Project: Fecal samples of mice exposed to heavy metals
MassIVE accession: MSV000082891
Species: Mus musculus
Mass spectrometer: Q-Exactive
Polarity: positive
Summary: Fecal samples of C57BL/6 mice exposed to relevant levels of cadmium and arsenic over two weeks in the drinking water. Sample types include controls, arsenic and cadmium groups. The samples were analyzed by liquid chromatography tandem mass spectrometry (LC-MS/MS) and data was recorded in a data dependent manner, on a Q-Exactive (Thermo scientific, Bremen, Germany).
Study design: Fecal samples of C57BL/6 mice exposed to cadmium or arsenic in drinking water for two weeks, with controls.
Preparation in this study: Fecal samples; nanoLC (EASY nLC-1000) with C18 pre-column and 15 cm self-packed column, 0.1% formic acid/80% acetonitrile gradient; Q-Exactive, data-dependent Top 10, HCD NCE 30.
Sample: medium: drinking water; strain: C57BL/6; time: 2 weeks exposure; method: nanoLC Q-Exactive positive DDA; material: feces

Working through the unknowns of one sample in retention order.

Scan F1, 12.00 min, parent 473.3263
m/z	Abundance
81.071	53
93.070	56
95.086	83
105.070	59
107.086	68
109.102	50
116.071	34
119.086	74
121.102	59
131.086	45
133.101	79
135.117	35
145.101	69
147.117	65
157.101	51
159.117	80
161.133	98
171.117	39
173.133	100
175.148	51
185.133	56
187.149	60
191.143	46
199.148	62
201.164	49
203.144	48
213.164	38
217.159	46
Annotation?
Small ions: 173.133 C13H17+, 161.133 C12H17+, 159.117 C12H15+, 145.101 C11H13+, 133.101 C10H13+, 119.086 C9H11+, 107.086 C8H11+, 95.086 C7H11+. Formula: undetermined. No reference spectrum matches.

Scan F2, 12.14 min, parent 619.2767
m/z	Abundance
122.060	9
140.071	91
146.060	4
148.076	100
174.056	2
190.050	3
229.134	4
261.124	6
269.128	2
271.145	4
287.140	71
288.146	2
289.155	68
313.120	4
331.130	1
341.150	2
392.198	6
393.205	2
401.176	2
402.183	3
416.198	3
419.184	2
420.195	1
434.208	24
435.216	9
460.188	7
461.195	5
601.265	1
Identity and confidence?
Assigned ions: 287.140 C16H19N2O3+, 148.076 C9H10NO+, 140.071 C7H10NO2+. Likely formula C33H38N4O8 ([M+H]+, ion C33H39N4O8+). Likely class: Tetrapyrroles and derivatives.
Candidates for C33H38N4O8 [M+H]+, with the chance of each: 19% C=CC1=C(C)C(Cc2[nH]c(C3c4[nH]c(CC5NC(=O)C(C)=C5CCO)c(C)c4C(=O)C3C(=O)O)c(CCC(=O)O)c2C)NC1=O (in silico); 81% none of these

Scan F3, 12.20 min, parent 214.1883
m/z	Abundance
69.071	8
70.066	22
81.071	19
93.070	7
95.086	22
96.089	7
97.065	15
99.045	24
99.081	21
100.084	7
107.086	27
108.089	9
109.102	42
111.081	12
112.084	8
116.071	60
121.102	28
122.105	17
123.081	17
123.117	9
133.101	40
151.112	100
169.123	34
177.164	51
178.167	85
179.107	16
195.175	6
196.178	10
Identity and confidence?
Losses from the precursor: 2 H2O to 178.167. Formula: undetermined. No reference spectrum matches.

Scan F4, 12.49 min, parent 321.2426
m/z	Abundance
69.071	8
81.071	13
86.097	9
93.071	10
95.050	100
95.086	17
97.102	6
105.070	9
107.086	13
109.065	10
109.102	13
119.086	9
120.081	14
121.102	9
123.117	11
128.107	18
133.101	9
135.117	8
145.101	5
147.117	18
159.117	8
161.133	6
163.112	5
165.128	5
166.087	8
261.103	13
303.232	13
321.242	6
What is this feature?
Losses from the precursor: H2O to 303.232. Small ions: 147.117 C11H15+, 123.117 C9H15+, 120.081 C8H10N+, 109.102 C8H13+, 107.086 C8H11+, 95.086 C7H11+, 95.050 C6H7O+, 81.071 C6H9+. Formula: undetermined. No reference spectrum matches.

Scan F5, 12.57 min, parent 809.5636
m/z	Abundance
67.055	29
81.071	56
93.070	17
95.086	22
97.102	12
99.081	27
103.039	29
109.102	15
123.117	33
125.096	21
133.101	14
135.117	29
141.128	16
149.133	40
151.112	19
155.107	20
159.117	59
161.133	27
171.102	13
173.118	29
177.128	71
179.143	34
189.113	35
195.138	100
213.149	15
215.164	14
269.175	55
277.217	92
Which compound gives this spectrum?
Likely the lipid MG 18:1;O3 (C21H40O7, [2M+H]+). This ion alone may not settle the call.

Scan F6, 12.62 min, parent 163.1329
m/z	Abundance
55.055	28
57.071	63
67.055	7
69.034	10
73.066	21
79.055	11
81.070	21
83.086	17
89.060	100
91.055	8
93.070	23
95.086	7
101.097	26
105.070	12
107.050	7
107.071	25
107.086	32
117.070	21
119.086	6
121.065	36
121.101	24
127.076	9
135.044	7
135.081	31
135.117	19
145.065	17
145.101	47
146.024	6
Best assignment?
Losses from the precursor: C4H8 to 107.071. Main product ions: 89.060 C4H9O2+, 57.071 C4H9+, 55.055 C4H7+. Likely formula C8H18O3 ([M+H]+, ion C8H19O3+).
Candidates for C8H18O3 [M+H]+, with the chance of each: 10% CC(O)CCOCCC(C)O; 4% 1-methoxy-3-[(2-methylpropan-2-yl)oxy]propan-2-ol, COCC(O)COC(C)(C)C; 86% none of these

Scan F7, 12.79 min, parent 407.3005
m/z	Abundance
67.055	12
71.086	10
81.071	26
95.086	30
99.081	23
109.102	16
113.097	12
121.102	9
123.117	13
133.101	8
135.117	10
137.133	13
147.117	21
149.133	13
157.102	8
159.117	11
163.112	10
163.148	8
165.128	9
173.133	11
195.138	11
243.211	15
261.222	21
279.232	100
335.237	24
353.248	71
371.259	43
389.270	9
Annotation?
Likely formula C21H42O7 ([M+H]+, ion C21H43O7+). This scan alone may not settle the call.

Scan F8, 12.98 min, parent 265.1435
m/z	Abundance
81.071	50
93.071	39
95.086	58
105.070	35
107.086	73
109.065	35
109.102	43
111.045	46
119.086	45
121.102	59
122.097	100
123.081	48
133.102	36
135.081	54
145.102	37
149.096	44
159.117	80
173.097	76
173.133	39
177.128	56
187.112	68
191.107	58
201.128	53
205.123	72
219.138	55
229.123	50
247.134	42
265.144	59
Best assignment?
Losses from the precursor: 2 H2O to 229.123, CH2O2 to 219.138, C2H4O2 to 205.123, CH2O2 + H2O to 201.128. Fragment formulas: 173.097 C12H13O+, 159.117 C12H15+. The ion is C15H21O4+.

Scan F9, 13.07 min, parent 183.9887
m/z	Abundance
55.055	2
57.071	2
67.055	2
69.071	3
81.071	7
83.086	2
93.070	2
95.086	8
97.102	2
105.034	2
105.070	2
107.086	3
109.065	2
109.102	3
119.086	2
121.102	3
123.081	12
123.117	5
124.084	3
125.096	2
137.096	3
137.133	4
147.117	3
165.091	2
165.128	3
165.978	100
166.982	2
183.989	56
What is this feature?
Losses from the precursor: H2O to 165.978. Best ion formula, uncertain: C7H6NOS2+.
Candidates for C7H5NOS2 [M+H]+, with the chance of each: 42% 2-hydroxysulfanyl-1,3-benzothiazole, OSc1nc2ccccc2s1; 58% none of these

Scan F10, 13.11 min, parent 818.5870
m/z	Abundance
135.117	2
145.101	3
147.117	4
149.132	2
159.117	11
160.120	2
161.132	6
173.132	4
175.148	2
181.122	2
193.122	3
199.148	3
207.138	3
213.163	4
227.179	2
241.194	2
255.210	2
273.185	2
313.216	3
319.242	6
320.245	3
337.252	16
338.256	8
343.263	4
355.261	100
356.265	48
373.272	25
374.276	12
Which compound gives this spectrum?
The ion is C48H81O10+. The selected precursor is its M+1 isotope peak.

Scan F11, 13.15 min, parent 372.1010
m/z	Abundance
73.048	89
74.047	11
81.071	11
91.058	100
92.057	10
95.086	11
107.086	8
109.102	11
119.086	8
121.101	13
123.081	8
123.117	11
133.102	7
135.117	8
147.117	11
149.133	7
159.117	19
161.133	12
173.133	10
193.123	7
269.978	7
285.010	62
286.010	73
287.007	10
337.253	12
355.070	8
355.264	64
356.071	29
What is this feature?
Likely metal adduct ion.

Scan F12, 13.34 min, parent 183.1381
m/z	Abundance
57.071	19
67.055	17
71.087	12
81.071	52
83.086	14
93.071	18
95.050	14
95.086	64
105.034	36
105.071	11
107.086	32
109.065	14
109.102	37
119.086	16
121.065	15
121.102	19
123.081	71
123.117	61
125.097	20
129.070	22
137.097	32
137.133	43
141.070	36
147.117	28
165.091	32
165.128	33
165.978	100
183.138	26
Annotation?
Losses from the precursor: H2O to 165.128, CH2O2 to 137.133, C2H6O to 137.097, C2H4O2 to 123.117. Fragment formulas: 123.081 C8H11O+, 95.086 C7H11+. Likely formula C11H18O2 ([M+H]+, ion C11H19O2+).

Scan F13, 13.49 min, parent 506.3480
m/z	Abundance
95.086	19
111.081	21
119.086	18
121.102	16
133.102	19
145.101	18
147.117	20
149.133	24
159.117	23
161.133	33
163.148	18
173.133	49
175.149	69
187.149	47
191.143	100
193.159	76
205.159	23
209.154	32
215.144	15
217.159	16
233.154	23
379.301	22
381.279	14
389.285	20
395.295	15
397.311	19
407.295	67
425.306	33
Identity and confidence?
Best ion formula, uncertain: C29H48NO6+. This scan alone may not settle the call.

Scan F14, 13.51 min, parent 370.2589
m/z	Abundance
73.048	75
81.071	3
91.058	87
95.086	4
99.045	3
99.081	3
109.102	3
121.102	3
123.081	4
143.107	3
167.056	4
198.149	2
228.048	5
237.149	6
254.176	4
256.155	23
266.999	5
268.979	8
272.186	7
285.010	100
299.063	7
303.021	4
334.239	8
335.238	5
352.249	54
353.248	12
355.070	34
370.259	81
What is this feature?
Losses from the precursor: H2O to 352.249. Peaks explained: 352.249 C20H34NO4+, 334.239 C20H32NO3+, 272.186 C14H26NO4+, 256.155 C13H22NO4+, 237.149 C14H21O3+, 95.086 C7H11+. The ion is C20H36NO5+. Much of the strong signal is not assigned to this ion.

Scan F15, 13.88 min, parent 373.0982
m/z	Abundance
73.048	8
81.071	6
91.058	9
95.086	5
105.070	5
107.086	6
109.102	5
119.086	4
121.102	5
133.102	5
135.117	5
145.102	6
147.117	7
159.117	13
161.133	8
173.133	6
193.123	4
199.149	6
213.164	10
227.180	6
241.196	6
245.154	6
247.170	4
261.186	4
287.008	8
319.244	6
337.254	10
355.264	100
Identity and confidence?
Small ions: 161.133 C12H17+, 159.117 C12H15+, 147.117 C11H15+, 145.102 C11H13+, 135.117 C10H15+, 107.086 C8H11+, 95.086 C7H11+, 81.071 C6H9+. Formula: undetermined. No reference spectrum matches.

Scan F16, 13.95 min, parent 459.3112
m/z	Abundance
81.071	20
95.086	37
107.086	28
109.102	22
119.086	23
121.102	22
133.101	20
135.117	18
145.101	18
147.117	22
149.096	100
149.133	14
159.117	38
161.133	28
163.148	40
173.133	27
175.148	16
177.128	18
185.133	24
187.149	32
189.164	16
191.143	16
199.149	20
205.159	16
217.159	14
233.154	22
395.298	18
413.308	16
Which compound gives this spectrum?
Losses from the precursor: CH2O2 to 413.308, CH2O2 + H2O to 395.298. Small ions: 173.133 C13H17+, 163.148 C12H19+, 161.133 C12H17+, 159.117 C12H15+, 119.086 C9H11+, 109.102 C8H13+, 107.086 C8H11+, 95.086 C7H11+. Formula: undetermined. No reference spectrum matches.

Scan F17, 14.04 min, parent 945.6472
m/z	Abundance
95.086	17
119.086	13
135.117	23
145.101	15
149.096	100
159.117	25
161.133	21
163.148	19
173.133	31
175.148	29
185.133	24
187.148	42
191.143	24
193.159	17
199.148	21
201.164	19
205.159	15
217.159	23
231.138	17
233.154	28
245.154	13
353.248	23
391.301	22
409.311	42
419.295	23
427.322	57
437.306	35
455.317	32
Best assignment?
Best ion formula, uncertain: C58H89O10+. This ion alone may not settle the call.

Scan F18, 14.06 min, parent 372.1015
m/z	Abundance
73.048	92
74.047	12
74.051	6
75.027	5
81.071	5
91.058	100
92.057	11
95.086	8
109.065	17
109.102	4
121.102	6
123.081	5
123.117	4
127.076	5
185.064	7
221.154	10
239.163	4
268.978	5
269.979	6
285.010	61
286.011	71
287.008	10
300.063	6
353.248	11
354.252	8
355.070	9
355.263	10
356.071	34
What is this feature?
Small ions: 121.102 C9H13+, 95.086 C7H11+. Formula: undetermined. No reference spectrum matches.

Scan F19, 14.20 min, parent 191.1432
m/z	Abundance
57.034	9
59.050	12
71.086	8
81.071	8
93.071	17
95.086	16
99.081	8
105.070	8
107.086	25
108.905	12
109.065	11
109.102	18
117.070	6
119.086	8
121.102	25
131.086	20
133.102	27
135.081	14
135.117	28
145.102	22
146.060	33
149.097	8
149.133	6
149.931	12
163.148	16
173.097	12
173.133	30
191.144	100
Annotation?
Losses from the precursor: H2O to 173.133, CO to 163.148, C2H6O to 145.102, C4H8 to 135.081. Assigned ions: 173.133 C13H17+, 135.117 C10H15+, 133.102 C10H13+, 121.102 C9H13+. The ion is C13H19O+.
